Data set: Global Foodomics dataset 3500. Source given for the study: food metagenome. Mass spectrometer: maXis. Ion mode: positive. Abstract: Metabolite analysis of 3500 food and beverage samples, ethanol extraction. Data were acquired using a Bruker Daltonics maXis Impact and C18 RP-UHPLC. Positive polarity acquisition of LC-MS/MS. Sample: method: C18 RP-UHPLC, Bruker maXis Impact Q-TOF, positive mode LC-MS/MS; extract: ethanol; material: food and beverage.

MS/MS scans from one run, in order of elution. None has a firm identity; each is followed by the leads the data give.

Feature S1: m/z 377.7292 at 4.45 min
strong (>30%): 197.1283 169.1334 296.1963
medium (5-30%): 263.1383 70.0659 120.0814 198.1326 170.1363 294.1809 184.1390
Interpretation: Small ions: 120.0814 C8H10N+, 70.0659 C4H8N+.

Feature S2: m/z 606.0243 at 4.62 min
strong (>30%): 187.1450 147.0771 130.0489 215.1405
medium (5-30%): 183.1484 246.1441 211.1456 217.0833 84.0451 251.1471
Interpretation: Small ions: 84.0451 C4H6NO+.

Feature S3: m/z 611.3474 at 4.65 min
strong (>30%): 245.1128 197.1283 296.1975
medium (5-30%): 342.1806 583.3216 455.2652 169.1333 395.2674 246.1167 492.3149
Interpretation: No annotation.
